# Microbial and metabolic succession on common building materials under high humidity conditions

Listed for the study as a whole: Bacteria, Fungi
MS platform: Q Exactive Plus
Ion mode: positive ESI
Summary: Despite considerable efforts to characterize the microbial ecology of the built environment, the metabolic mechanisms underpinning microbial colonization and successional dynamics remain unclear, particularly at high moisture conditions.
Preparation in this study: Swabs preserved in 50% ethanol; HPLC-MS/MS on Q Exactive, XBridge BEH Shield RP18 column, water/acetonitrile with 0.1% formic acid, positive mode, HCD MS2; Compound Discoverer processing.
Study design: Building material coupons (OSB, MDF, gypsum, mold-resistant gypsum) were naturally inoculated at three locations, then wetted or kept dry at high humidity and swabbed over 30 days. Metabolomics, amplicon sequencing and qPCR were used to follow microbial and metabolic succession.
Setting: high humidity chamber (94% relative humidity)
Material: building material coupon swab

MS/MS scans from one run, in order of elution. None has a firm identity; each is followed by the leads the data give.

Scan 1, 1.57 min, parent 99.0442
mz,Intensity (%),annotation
69.0340,100.0,C4H5O+
99.0442,12.8,C5H7O2+ (precursor)
81.0703,11.8,
71.0497,8.9,C4H7O+
79.0549,3.8,
81.0340,3.3,
83.0862,3.0,
56.9654,2.5,
53.0392,2.5,
55.0185,2.3,
Assignment: Tentative composition C5H7O2+. Confidence 0.62.

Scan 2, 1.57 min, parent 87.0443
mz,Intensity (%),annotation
69.0341,100.0,C4H5O+
87.0444,62.1,C4H7O2+ (precursor)
70.0293,19.4,
75.0445,14.7,
57.0342,12.7,C3H5O+
59.0498,7.7,C3H7O+
56.9653,3.1,
70.0656,3.0,
70.0377,2.5,
Assignment: C4H7O2+; most likely C4H6O2 as [M+H]+. No structure assigned. Confidence 0.74.

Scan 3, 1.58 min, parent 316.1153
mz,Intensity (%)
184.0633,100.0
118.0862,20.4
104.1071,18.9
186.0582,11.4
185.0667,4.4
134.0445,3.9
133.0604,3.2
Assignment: Small ions: 118.0862 C5H12NO2+, 104.1071 C5H14NO+. Often a marker: 104.1071 (choline); isomers are possible. No confident formula. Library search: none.

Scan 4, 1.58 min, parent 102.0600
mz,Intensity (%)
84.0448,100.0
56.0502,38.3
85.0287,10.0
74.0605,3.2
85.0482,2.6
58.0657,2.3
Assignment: No confident formula. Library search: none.

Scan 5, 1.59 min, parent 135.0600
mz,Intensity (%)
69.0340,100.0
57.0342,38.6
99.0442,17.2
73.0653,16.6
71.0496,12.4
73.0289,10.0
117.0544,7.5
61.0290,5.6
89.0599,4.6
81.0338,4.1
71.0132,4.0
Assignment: Small ions: 73.0653 C4H9O+, 71.0496 C4H7O+, 57.0342 C3H5O+. No confident formula. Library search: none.

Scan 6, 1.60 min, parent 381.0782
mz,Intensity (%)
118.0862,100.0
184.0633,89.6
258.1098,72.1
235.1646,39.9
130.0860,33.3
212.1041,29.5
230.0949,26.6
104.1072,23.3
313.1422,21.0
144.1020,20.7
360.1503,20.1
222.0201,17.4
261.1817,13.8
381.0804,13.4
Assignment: Tentative composition C12H22KO11+. Another ion of the same compound would help confirm this. Much of the strong signal is not assigned to this ion.

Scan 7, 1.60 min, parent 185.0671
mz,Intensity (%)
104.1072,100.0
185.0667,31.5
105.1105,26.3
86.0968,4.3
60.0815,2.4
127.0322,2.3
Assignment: Likely choline sulfate, C[N+](C)(C)CCOS(=O)(=O)[O-] (C5H13NO4S, [M+H]+). The selected precursor is its M+1 isotope peak. Confidence 0.77.

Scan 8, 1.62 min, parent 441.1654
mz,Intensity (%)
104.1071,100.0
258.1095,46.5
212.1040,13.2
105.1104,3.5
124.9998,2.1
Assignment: Small ions: 104.1071 C5H14NO+. Often a marker: 104.1071 (choline); isomers are possible. No confident formula. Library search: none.

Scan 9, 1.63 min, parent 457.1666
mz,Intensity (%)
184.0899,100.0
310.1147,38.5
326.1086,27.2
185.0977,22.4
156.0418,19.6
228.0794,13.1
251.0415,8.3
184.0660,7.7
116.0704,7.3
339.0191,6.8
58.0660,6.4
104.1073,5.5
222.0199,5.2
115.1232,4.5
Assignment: Small ions: 116.0704 C5H10NO2+, 104.1073 C5H14NO+. No confident formula. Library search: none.

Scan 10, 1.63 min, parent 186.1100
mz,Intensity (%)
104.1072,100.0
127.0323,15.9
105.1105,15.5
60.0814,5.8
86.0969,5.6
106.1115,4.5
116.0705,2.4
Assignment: Small ions: 104.1072 C5H14NO+, 86.0969 C5H12N+, 60.0814 C3H10N+. Often a marker: 104.1072 (choline); isomers are possible. No confident formula. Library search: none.

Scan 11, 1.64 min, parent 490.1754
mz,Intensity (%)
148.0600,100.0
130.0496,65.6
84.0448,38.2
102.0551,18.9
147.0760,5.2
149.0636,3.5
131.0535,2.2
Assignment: Probably not a sample metabolite as such: magnesium adduct ion, MgC17H30N4O11+. Confidence 0.56.

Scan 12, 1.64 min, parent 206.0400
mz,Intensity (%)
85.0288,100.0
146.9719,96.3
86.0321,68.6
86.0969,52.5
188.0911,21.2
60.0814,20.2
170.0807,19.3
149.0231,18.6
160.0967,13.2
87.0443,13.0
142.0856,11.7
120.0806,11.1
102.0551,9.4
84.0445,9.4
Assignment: No confident formula. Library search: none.

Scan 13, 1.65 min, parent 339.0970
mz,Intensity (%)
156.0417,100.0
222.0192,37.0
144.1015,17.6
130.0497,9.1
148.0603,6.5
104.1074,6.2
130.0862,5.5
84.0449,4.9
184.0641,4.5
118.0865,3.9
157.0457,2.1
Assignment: Small ions: 130.0862 C6H12NO2+, 130.0497 C5H8NO3+, 104.1074 C5H14NO+. Formula candidates: C18H15N2O5+, score 0.48. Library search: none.

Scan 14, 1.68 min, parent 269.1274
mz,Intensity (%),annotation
251.1173,100.0,C16H15N2O+
269.1278,93.1,C16H17N2O2+ (precursor)
136.0615,74.7,
223.1225,29.8,C15H15N2+
236.0939,29.4,C15H12N2O+•
196.0990,27.8,C13H12N2+•
183.0913,15.1,C12H11N2+
238.0858,12.1,C15H12NO2+
252.1207,11.9,
210.0909,11.2,C14H12NO+
130.0650,8.2,C9H8N+
194.0963,7.3,C14H12N+
225.1379,6.3,C15H17N2+
137.0658,6.2,
Assignment: C16H17N2O2+; most likely C16H16N2O2 as [M+H]+. No structure assigned. Confidence 0.85.
Ranked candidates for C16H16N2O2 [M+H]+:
Rugulovasine B, CNC1Cc2c[nH]c3cccc(c23)C12C=C(C)C(=O)O2 (0.48)
CC1=CC2(O)c3cccc4[nH]cc(c34)CC2N(C)C1=O (0.17)
something else (0.35)

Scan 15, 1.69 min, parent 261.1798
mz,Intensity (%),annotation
144.1015,100.0,C7H14NO2+
85.0288,42.7,C4H5O2+
118.0862,22.5,C5H12NO2+
104.1071,11.3,C5H14NO+
201.1113,8.0,C10H17O4+
86.0968,6.1,C5H12N+
60.0814,3.9,
145.1050,3.6,
197.1281,3.2,
130.0861,3.1,
71.0861,3.1,
243.0796,3.0,
133.0606,2.7,
105.1105,2.7,
Assignment: Tentative composition C12H25N2O4+. Confidence 0.51.

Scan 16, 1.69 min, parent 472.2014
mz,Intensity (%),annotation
130.0861,100.0,C6H12NO2+
84.0812,18.8,C5H10N+
383.1226,12.7,
315.1329,6.9,
428.1450,4.8,
131.0897,3.7,
269.1279,3.7,
184.0634,3.2,
382.1391,3.2,
Assignment: C18H34NO13+; most likely C18H33NO13 as [M+H]+. No structure assigned. Confidence 0.84.

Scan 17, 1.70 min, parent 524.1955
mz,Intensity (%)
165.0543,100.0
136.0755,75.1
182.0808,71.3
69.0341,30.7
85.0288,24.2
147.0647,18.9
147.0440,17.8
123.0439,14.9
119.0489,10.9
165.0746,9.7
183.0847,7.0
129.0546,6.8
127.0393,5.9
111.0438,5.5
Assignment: Small ions: 129.0546 C6H9O3+, 127.0393 C6H7O3+, 123.0439 C7H7O2+, 85.0288 C4H5O2+, 69.0341 C4H5O+. No confident formula. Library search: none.

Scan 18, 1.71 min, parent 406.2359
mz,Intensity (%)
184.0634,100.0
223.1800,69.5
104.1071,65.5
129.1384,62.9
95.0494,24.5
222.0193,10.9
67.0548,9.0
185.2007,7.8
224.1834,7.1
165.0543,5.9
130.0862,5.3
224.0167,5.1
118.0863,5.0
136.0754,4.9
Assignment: Small ions: 130.0862 C6H12NO2+, 129.1384 C7H17N2+, 104.1071 C5H14NO+, 95.0494 C6H7O+, 67.0548 C5H7+. Often a marker: 104.1071 (choline); isomers are possible. Formula candidates: C18H36N3O5S+, score 0.14. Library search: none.

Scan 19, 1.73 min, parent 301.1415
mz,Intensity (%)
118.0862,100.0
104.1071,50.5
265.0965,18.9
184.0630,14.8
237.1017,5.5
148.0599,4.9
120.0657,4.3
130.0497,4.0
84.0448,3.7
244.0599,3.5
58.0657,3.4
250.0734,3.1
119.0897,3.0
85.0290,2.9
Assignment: Tentative composition C16H22NaO4+. Another ion of the same compound would help confirm this. Much of the strong signal is not assigned to this ion.

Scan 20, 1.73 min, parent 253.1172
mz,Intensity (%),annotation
225.0047,100.0,
120.0807,98.3,C8H10N+
170.9739,49.3,
253.1185,44.8,C12H17N2O4+ (precursor)
136.0618,42.4,
118.0864,38.7,C5H12NO2+
136.0757,36.8,C8H10NO+
132.9583,29.2,
113.0600,26.1,C6H9O2+
97.0288,26.0,C5H5O2+
166.0863,24.6,C9H12NO2+
206.1016,23.1,
96.0445,15.8,C5H6NO+
144.1020,13.5,C7H14NO2+
Assignment: Tentative composition C12H17N2O4+. This scan alone may not settle the call. Confidence 0.90.

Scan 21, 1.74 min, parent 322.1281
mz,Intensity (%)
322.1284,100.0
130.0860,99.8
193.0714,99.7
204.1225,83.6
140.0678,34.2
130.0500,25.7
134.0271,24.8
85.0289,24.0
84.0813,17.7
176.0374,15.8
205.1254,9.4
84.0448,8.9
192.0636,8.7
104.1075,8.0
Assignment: Tentative composition C17H16N5O2+.

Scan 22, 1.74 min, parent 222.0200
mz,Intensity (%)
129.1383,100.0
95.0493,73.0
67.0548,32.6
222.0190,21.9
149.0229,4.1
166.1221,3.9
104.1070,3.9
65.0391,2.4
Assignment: No confident formula. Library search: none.

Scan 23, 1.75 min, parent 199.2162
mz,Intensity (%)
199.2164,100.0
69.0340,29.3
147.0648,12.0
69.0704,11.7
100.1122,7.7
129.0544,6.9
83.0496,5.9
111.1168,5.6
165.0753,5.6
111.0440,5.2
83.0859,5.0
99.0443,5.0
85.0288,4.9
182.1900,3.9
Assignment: Tentative composition C12H27N2+.

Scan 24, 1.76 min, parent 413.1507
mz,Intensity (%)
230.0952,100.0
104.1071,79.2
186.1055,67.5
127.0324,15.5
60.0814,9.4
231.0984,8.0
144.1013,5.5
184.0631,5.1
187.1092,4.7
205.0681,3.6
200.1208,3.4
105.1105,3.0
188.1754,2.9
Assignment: Small ions: 104.1071 C5H14NO+, 60.0814 C3H10N+. Often a marker: 104.1071 (choline); isomers are possible. No confident formula. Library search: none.

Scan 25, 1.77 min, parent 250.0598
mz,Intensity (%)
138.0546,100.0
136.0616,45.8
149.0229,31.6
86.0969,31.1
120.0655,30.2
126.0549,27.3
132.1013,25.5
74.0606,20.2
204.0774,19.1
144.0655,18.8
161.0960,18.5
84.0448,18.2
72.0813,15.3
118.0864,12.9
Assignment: Small ions: 144.0655 C6H10NO3+, 136.0616 C5H6N5+, 126.0549 C6H8NO2+, 120.0655 C4H10NO3+, 118.0864 C5H12NO2+, 86.0969 C5H12N+, 84.0448 C4H6NO+, 74.0606 C3H8NO+, 72.0813 C4H10N+. Often a marker: 136.0616 (protonated adenine), 86.0969 (leucine or isoleucine immonium), 84.0448 (glutamate or glutamine fragment); isomers are possible. No confident formula. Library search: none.

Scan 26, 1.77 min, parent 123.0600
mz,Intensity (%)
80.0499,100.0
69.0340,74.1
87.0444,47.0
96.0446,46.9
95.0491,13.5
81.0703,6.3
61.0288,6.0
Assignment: No confident formula. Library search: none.

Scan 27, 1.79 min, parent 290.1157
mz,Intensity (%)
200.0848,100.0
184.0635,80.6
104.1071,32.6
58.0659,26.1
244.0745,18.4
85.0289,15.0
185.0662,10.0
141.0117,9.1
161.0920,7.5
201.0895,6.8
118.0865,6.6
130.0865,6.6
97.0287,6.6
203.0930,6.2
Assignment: Neutral losses: C2H6O to 244.0745. Formula candidates: C11H20N3O4S+, score 0.51. If right, neutral C11H19N3O4S, [M+H]+. Under C11H20N3O4S+: main product ions: 244.0745 C9H14N3O3S+, 200.0848 C8H14N3OS+, 184.0635 C5H14NO4S+, 161.0920 C6H13N2O3+, 141.0117 C5H5N2OS+, 130.0865 C6H12NO2+, 118.0865 C5H12NO2+, 104.1071 C5H14NO+, 97.0287 C5H5O2+, 85.0289 C4H5O2+, 58.0659 C3H8N+. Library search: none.

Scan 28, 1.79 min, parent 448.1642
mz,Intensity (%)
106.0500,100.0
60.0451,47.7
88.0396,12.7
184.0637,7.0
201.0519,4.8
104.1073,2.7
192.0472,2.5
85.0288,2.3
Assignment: Small ions: 106.0500 C3H8NO3+, 88.0396 C3H6NO2+, 60.0451 C2H6NO+. No confident formula. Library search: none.

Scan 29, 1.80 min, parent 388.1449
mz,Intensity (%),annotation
206.0449,100.0,C10H8NO4+
85.0287,71.5,C4H5O2+
205.0676,62.0,
145.0490,32.6,C6H9O4+
173.0442,28.4,C7H9O5+
127.0390,26.6,C6H7O3+
118.0863,25.8,
184.0635,25.3,
71.0134,24.2,C3H3O2+
255.0162,23.1,
97.0287,23.1,C5H5O2+
225.0058,14.2,
155.0335,13.3,C7H7O4+
69.0340,12.8,C4H5O+
Assignment: Tentative composition C13H26NO12+. Confidence 0.77.
